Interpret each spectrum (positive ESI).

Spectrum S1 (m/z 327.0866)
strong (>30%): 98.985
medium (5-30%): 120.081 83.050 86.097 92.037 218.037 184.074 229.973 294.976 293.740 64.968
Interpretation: Fragments with one fitting formula: 120.081 C8H10N+, 86.097 C5H12N+, 83.050 C5H7O+. Often a marker: 120.081 (phenylalanine immonium); isomers are possible. Ranked ion formulas (unconfirmed): C16H17ClN2NaO2+ 0.11. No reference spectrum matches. Retention 9.4 min.

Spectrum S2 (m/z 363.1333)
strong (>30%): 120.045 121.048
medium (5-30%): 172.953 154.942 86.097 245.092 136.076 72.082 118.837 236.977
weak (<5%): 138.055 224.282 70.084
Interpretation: Fragments with one fitting formula: 136.076 C8H10NO+, 86.097 C5H12N+. No confident formula. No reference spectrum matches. Retention 9.5 min.

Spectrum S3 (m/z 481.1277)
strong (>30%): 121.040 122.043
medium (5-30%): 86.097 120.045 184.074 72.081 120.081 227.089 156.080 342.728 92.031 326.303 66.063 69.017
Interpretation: Fragments with one fitting formula: 120.081 C8H10N+, 86.097 C5H12N+, 72.081 C4H10N+. No confident formula. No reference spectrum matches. Retention 9.5 min.

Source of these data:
Sample origin: Caenorhabditis elegans
Acquired on: Q Exactive HF
Method: MS2 acquisition: prm
Material: worm body (endo-metabolome)
Genotype: wild type (N2)
Study: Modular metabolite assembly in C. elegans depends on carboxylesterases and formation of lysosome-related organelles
